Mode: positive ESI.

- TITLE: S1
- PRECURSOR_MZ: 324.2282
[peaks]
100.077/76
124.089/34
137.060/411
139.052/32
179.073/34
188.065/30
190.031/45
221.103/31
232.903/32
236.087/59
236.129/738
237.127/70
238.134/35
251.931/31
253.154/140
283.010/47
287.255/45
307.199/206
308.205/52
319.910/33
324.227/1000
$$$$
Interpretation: Ion C17H30N3O3+, likely [M+H]+ of C17H29N3O3; structure open. This scan alone may not settle the call. RT = 0.5 min.
Ranked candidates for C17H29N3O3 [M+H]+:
- 0.06 COc1cc(CCC(=O)NCCCNCCCCN)ccc1O (in silico)
- 0.03 COc1ccc(CCC(=O)NCCCNCCCCN)cc1O (in silico)
- 0.03 COc1cc(CCC(=O)NCCCCNCCCN)ccc1O (in silico)
- 0.88 none of these
Annotated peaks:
- 324.227: C17H30N3O3+ (precursor)
- 253.154: C13H21N2O3+ (loss of C4H9N)
- 237.127: C12H17N2O3+ (loss of C5H13N)
- 236.129: C13H18NO3+ (loss of C4H12N2)
- 179.073: C10H11O3+
- 139.052: C6H7N2O2+
- 137.060: C8H9O2+
- 100.077: C5H10NO+

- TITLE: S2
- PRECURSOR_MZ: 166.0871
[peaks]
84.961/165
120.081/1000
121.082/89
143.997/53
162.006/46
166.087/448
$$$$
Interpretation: Phenylalanine, NC(Cc1ccccc1)C(=O)O; C9H11NO2, [M+H]+. No standard was run. Class: Carboxylic acids and derivatives. This scan alone may not settle the call. RT = 0.6 min.
Ranked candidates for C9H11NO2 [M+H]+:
- 0.92 Phenylalanine, NC(Cc1ccccc1)C(=O)O
- 0.08 none of these
Annotated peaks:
- 166.087: C9H12NO2+ (precursor)
- 120.081: C8H10N+ phenylalanine immonium

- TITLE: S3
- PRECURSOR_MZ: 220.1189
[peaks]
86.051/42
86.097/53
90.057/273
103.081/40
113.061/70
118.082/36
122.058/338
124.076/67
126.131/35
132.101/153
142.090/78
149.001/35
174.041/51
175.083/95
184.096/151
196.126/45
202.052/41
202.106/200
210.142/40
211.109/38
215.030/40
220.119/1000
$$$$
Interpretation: [M+H]+ of C9H17NO5; best candidate, uncertain: pantothenic acid, CC(C)(CO)C(O)C(=O)NCCC(=O)O. RT = 0.6 min.
Ranked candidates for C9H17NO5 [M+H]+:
- 0.51 pantothenic acid, CC(C)(CO)C(O)C(=O)NCCC(=O)O
- 0.49 none of these
Annotated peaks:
- 220.119: C9H18NO5+ (precursor)
- 184.096: C9H14NO3+ (loss of 2 H2O)
- 132.101: C6H14NO2+ (loss of C3H4O3)
- 124.076: C7H10NO+ (loss of C2H8O4)
- 113.061: C6H9O2+
- 90.057: C3H8NO2+
- 86.097: C5H12N+

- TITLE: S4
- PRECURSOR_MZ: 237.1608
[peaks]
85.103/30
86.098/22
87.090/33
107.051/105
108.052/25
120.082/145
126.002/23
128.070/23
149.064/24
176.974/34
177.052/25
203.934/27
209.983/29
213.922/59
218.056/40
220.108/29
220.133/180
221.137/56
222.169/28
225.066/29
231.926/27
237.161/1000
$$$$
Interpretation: Ion formula probably C13H21N2O2+. RT = 0.7 min

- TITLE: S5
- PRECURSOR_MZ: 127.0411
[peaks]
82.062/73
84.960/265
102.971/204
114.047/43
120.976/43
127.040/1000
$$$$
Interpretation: Ion formula probably C6H7O3+. This scan alone may not settle the call. RT = 0.7 min

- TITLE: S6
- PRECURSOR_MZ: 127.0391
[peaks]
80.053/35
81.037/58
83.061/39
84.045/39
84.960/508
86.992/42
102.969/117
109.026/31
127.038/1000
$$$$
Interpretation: Reads as inorganic or metal-containing ion. RT = 0.7 min

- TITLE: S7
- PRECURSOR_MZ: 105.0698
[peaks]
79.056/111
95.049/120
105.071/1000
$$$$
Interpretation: Composition C8H9+; not identified further. RT = 0.7 min

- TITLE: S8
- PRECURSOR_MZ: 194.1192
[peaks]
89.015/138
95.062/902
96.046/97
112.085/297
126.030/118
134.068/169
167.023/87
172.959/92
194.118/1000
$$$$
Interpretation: Ion formula probably C11H16NO2+. This scan alone may not settle the call. Some main peaks are unassigned, so the spectrum may be mixed. RT = 0.8 min

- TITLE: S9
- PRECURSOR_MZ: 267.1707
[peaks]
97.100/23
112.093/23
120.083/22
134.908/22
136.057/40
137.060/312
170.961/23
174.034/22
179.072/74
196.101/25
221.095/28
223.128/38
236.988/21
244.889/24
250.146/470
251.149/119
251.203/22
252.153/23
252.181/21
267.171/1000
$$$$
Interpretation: [M+H]+ of C14H22N2O3; best candidate, uncertain: COc1cc(CCC(=O)NCCCCN)ccc1O. Class: Phenols. RT = 1.0 min.
Ranked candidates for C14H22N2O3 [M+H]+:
- 0.64 COc1cc(CCC(=O)NCCCCN)ccc1O
- 0.36 none of these
Annotated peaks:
- 267.171: C14H23N2O3+ (precursor)
- 250.146: C14H20NO3+ (loss of NH3)
- 179.072: C10H11O3+ (loss of C4H12N2)
- 137.060: C8H9O2+
- 120.083: C8H10N+
- 97.100: C7H13+

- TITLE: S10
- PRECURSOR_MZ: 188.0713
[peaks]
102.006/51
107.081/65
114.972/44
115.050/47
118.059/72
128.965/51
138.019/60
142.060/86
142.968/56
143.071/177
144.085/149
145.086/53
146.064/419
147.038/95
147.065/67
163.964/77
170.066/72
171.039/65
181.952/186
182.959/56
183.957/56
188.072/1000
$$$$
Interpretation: Composition C11H10NO2+; not identified further. RT = 1.0 min

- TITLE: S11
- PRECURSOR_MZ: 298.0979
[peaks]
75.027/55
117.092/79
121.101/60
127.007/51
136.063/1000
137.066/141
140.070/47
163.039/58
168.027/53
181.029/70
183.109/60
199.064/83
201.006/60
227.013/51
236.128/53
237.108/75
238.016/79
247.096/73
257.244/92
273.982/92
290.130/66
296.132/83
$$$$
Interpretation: [M+H]+ of C11H15N5O3S; a weak lead is 5'-methylthioadenosine, CSCC1OC(n2cnc3c(N)ncnc32)C(O)C1O or something close to it. Class: 5'-deoxyribonucleosides. RT = 1.1 min.
Ranked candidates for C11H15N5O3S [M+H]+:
- 0.48 5'-methylthioadenosine, CSCC1OC(n2cnc3c(N)ncnc32)C(O)C1O
- 0.10 CSC1C(O)C(CO)OC1n1cnc2c(N)ncnc21
- 0.05 CC1(n2cnc3c(N)ncnc32)OC(CO)C(O)C1S
- 0.37 none of these
Annotated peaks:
- 136.063: C5H6N5+
- 117.092: C6H13O2+
- 75.027: C3H7S+

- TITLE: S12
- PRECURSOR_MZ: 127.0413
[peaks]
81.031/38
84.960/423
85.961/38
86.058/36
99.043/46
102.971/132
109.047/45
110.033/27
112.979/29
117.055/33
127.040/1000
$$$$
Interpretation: Reads as inorganic or metal-containing ion. RT = 1.1 min

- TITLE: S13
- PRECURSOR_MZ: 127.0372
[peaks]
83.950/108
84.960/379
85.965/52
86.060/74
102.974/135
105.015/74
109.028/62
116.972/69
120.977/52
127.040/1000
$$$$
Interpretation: Reads as inorganic or metal-containing ion. This scan alone may not settle the call. RT = 1.2 min

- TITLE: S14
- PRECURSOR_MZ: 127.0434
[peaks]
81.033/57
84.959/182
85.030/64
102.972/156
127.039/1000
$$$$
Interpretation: Reads as inorganic or metal-containing ion. This scan alone may not settle the call. RT = 1.2 min

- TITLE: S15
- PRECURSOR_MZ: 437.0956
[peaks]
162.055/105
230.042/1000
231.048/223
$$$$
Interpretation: Ion formula probably C20H18N2NaO8+. RT = 1.6 min.
Annotated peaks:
- 230.042: C10H9NNaO4+

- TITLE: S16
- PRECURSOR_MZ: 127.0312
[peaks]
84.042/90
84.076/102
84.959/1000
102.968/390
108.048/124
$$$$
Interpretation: Reads as inorganic or metal-containing ion. This scan alone may not settle the call. RT = 1.7 min

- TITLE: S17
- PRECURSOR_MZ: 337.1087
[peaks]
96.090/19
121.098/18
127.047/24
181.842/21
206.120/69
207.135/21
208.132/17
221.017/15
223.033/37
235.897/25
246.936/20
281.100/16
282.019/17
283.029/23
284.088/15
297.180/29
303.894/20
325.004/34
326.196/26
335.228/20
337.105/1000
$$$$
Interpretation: Ion formula probably C18H18NaO5+. This ion alone may not settle the call. RT = 1.7 min

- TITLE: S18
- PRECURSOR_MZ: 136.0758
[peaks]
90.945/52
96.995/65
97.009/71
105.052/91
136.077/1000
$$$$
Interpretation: Ion formula probably C8H10NO+. RT = 1.7 min

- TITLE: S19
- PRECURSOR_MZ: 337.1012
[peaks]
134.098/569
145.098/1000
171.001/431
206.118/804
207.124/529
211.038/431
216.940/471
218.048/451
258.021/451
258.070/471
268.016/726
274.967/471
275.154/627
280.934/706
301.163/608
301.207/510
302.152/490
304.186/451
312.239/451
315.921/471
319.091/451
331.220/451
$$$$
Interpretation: Ion formula probably C19H17N2O2S+. This scan alone may not settle the call. RT = 1.7 min

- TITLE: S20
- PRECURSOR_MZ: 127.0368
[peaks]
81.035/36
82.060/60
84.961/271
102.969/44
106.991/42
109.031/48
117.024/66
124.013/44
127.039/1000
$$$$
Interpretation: Reads as inorganic or metal-containing ion. RT = 1.7 min

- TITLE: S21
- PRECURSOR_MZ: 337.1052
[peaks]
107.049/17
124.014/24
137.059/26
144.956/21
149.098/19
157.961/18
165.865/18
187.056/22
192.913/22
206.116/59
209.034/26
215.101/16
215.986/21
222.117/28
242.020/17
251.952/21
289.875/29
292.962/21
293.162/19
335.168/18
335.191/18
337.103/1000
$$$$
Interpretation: Composition C18H18NaO5+; not identified further. This ion alone may not settle the call. RT = 1.8 min

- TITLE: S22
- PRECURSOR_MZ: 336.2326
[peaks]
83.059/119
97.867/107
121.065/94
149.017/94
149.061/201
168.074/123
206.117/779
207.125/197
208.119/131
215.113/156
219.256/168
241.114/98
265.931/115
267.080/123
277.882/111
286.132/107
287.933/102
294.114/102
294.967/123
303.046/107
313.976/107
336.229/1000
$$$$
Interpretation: Ion formula probably C18H30N3O3+. This scan alone may not settle the call. RT = 1.8 min

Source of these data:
Organism or sample type: Homo sapiens
Mass spectrometer: impact
Extract: ethanol-water (9:1)
Time: day 12
Clinical group: healthy
Material: feces
Method: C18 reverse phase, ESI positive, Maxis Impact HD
Study: Malawi Legume Study
